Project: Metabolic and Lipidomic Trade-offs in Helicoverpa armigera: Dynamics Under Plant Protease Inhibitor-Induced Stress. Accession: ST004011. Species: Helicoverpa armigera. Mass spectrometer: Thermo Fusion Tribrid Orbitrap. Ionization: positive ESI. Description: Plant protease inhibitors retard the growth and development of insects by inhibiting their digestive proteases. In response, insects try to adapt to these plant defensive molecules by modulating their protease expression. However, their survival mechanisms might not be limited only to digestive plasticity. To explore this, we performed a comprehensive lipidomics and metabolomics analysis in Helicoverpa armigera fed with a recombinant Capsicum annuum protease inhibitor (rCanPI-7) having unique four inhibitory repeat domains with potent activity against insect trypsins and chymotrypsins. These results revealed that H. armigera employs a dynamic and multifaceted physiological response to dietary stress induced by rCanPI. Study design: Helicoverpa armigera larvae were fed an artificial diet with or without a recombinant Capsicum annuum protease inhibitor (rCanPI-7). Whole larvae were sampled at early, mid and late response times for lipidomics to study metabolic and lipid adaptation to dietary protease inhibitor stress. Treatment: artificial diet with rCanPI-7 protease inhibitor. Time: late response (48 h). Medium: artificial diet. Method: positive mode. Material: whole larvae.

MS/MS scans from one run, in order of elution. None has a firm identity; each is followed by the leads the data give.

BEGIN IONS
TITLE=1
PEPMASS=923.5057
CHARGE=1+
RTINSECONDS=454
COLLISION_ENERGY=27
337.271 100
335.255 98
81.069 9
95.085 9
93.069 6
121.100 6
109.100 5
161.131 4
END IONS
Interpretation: Ion C45H81O15P2+, likely [M+H]+ of C45H80O15P2; structure open. Likely class: Glycerophospholipids. Confidence 0.81.
Peaks:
  337.271 C21H37O3+
  335.255 C21H35O3+
  161.131 C12H17+
  121.100 C9H13+
  109.100 C8H13+
  95.085 C7H11+
  93.069 C7H9+
  81.069 C6H9+
Structure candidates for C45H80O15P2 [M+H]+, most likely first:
  CCC=CC=CC=CCCCCCCCCCC(=O)OCC(O)COP(=O)(O)OCC(O)COP(=O)(O)OCC(O)COC(=O)CCCCCCCCC=CC=CCCCCC: 30%
  not listed: 70%

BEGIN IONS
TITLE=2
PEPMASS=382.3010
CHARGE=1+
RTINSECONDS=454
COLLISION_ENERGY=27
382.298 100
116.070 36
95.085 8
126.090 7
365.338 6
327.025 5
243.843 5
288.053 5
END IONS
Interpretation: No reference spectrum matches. No formula scored well. By mass alone: 126.090 C7H12NO+, 116.070 C5H10NO2+, 95.085 C7H11+.

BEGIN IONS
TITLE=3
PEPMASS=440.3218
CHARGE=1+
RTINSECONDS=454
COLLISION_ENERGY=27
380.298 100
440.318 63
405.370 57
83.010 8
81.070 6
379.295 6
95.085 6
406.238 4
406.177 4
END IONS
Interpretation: Composition C27H44NaO3+; not identified further. The selected precursor is its M+1 isotope peak.

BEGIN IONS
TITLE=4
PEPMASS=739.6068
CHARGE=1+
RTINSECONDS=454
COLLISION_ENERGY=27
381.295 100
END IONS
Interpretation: A weak lead: MG 18:0, C21H42O4, [2M+Na]+. Another ion of the same compound would help confirm this. Confidence 0.58.
Peaks:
  381.295 C21H42NaO4+

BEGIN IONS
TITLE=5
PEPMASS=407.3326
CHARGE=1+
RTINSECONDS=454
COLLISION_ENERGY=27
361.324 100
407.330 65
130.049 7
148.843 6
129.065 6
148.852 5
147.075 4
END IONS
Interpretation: Composition C23H45NNaO3+; not identified further. The selected precursor is its M+1 isotope peak.

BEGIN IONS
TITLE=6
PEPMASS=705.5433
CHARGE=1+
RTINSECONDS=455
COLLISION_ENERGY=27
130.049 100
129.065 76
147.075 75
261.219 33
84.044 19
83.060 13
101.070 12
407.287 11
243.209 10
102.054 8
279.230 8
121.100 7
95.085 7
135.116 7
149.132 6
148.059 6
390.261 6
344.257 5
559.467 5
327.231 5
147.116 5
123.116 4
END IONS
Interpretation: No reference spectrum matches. No formula scored well. By mass alone: 149.132 C11H17+, 147.075 C5H11N2O3+, 135.116 C10H15+, 130.049 C5H8NO3+, 129.065 C5H9N2O2+, 121.100 C9H13+, 102.054 C4H8NO2+, 101.070 C4H9N2O+, 95.085 C7H11+, 84.044 C4H6NO+, 83.060 C4H7N2+. Possible markers: 84.044 (glutamate or glutamine fragment).

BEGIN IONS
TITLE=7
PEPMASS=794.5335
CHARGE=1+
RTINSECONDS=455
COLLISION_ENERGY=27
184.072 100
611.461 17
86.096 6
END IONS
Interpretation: Likely the lipid PC 36:6;O (C44H76NO9P, [M+H]+). Confidence 0.86.
Peaks:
  611.461 C32H68O8P+
  184.072 C5H15NO4P+
  86.096 C5H12N+

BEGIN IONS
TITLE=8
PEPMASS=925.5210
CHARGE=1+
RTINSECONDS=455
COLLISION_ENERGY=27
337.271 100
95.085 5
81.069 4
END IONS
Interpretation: [M+H]+ of C45H82O15P2; probably DLCL 36:4, CCCCCC=CC=CCCCCCCCCC(=O)OCC(O)COP(=O)(O)OCC(O)COP(=O)(O)OCC(O)COC(=O)CCCCCCCCC=CC=CCCCCC or a near isomer. Likely class: Glycerophospholipids. Confidence 0.74.
Peaks:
  337.271 C21H37O3+
  95.085 C7H11+
  81.069 C6H9+
Structure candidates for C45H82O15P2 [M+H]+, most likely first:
  DLCL 36:4, CCCCCC=CC=CCCCCCCCCC(=O)OCC(O)COP(=O)(O)OCC(O)COP(=O)(O)OCC(O)COC(=O)CCCCCCCCC=CC=CCCCCC: 40%
  not listed: 60%

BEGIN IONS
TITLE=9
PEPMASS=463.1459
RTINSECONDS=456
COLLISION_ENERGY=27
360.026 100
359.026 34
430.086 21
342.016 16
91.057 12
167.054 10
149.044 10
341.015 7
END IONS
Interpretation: Reads as siloxane background ion. Confidence 0.95.

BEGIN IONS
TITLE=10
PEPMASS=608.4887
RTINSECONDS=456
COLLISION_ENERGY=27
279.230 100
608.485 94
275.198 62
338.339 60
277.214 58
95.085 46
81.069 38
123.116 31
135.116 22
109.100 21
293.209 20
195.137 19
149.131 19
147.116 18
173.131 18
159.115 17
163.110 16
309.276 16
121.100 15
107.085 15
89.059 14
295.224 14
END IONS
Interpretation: Tentative composition C36H66NO6+. Confidence 0.89.
Peaks:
  608.485 C36H66NO6+ (precursor)
  338.339 C22H44NO+
  309.276 C20H37O2+
  295.224 C18H31O3+
  293.209 C18H29O3+
  279.230 C18H31O2+
  277.214 C18H29O2+
  275.198 C18H27O2+
  195.137 C12H19O2+
  173.131 C13H17+
  163.110 C11H15O+
  159.115 C12H15+
  149.131 C11H17+
  147.116 C11H15+
  135.116 C10H15+
  123.116 C9H15+
  121.100 C9H13+
  109.100 C8H13+
  107.085 C8H11+
  95.085 C7H11+
  81.069 C6H9+

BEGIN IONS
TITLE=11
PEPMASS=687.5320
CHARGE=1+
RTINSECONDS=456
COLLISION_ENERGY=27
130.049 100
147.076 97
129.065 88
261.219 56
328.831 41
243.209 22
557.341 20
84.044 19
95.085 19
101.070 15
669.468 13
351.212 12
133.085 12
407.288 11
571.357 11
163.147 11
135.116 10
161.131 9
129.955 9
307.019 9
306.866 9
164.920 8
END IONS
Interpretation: [M+H]+ of C41H70N2O6; a weak lead is CCCCCC=CCC=CCCCCCCCC(=O)OC(C)CCCC=CCC=CCCCCCCCC(=O)NC(CCC(N)=O)C(=O)O or something close to it. Likely class: Carboxylic acids and derivatives. Confidence 0.52.
Peaks:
  407.288 C23H39N2O4+
  261.219 C18H29O+
  243.209 C18H27+
  163.147 C12H19+
  161.131 C12H17+
  147.076 C5H11N2O3+
  135.116 C10H15+
  130.049 C5H8NO3+
  129.065 C5H9N2O2+
  101.070 C4H9N2O+
  95.085 C7H11+
  84.044 C4H6NO+
Structure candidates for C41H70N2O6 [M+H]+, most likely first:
  CCCCCC=CCC=CCCCCCCCC(=O)OC(C)CCCC=CCC=CCCCCCCCC(=O)NC(CCC(N)=O)C(=O)O: 23%
  CCCCCC=CCC=CCCCCCCCC(=O)OC(C=CCC=CCCCCC)CCCCCCC(=O)NC(CCC(N)=O)C(=O)O (in silico): 4%
  not listed: 73%

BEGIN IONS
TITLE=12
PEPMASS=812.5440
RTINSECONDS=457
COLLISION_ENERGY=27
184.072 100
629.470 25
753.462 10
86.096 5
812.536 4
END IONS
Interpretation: [M+H]+ of C44H78NO10P; a weak lead is CCCCCC=CCC1OC1CCCCCCCC(=O)OC(COC(=O)CCCCCCCCc1oc(CCC)c(C)c1C)COP(=O)([O-])OCC[N+](C)(C)C or something close to it. Likely class: Glycerophospholipids. Confidence 0.51.
Peaks:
  812.536 C44H79NO10P+ (precursor)
  753.462 C41H70O10P+ loss of C3H9N
  629.470 C32H70O9P+
  184.072 C5H15NO4P+
  86.096 C5H12N+

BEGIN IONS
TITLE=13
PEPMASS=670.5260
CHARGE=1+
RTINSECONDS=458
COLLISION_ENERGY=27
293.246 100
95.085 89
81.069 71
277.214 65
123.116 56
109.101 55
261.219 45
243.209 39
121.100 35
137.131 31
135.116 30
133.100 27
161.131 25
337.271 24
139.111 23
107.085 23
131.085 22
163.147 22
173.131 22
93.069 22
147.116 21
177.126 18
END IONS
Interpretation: Ion C38H72NO8+, likely [M+NH4]+ of C38H68O8; structure open. Confidence 0.76.
Peaks:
  337.271 C21H37O3+
  293.246 C19H33O2+
  277.214 C18H29O2+
  261.219 C18H29O+
  243.209 C18H27+
  177.126 C12H17O+
  173.131 C13H17+
  163.147 C12H19+
  161.131 C12H17+
  147.116 C11H15+
  139.111 C9H15O+
  137.131 C10H17+
  135.116 C10H15+
  133.100 C10H13+
  131.085 C10H11+
  123.116 C9H15+
  121.100 C9H13+
  109.101 C8H13+
  107.085 C8H11+
  95.085 C7H11+
  93.069 C7H9+
  81.069 C6H9+

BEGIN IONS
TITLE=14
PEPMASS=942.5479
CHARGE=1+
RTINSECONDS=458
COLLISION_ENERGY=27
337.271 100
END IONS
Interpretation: [M+NH4]+ of C45H82O15P2; a weak lead is DLCL 36:4, CCCCCC=CC=CCCCCCCCCC(=O)OCC(O)COP(=O)(O)OCC(O)COP(=O)(O)OCC(O)COC(=O)CCCCCCCCC=CC=CCCCCC or something close to it. Likely class: Glycerophospholipids. Another ion of the same compound would help confirm this. Confidence 0.66.
Peaks:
  337.271 C21H37O3+

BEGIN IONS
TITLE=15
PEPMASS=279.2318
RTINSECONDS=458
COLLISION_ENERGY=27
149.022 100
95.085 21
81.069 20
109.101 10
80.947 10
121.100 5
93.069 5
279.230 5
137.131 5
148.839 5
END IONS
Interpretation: Composition C18H31O2+; not identified further. Much of the strong signal is not assigned to this ion.

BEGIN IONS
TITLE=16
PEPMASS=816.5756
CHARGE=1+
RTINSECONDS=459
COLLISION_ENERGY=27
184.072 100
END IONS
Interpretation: Tentative composition C44H83NO10P+. Likely class: Glycerophospholipids. Confidence 0.81.
Peaks:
  184.072 C5H15NO4P+

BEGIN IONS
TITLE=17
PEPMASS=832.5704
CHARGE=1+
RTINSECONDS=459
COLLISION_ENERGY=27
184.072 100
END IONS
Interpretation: Tentative composition C44H83NO11P+. Likely class: Glycerophospholipids. Confidence 0.72.
Peaks:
  184.072 C5H15NO4P+

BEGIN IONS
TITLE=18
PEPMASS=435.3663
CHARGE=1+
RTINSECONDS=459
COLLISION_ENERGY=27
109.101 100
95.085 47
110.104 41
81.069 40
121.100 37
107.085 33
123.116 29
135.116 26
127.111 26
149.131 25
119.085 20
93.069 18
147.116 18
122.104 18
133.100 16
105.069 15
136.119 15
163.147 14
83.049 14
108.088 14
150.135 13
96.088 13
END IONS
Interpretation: Ion C27H48NO3+, likely [M+NH4]+ of C27H44O3; structure open. The selected precursor is its M+1 isotope peak. Confidence 0.88.

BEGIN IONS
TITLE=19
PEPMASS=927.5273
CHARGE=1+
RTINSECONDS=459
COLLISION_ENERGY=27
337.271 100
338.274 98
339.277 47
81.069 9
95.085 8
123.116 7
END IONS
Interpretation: Tentative composition C45H83O15P2+. The selected precursor is its M+2 isotope peak.

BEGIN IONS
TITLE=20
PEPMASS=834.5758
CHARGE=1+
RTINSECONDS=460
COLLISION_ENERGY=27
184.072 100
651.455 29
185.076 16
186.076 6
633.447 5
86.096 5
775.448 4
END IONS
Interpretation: Tentative composition C44H83NO11P+. The selected precursor is its M+2 isotope peak. Confidence 0.64.

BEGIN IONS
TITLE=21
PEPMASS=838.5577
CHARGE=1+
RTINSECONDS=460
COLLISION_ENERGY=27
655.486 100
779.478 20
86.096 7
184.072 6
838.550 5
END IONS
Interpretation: Likely the lipid PC 36:3;O2 (C44H82NO10P, [M+Na]+). Another ion of the same compound would help confirm this. Confidence 0.82.
Peaks:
  838.550 C44H82NNaO10P+ (precursor)
  779.478 C41H73NaO10P+ loss of C3H9N
  86.096 C5H12N+

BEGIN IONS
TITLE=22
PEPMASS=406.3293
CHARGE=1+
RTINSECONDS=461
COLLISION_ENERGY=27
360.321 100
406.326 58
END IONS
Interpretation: Composition C23H45NNaO3+; not identified further. This scan alone may not settle the call. Confidence 0.90.
Peaks:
  406.326 C23H45NNaO3+ (precursor)
  360.321 C22H43NNaO+ loss of CH2O2
Structure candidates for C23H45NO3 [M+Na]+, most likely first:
  Serinolamide A, CCCCCCCCCCCCCC=CCCC(=O)N(C)C(CO)COC: 9%
  11-(dodecanoylamino)undecanoic acid, CCCCCCCCCCCC(=O)NCCCCCCCCCCC(=O)O: 3%
  not listed: 88%
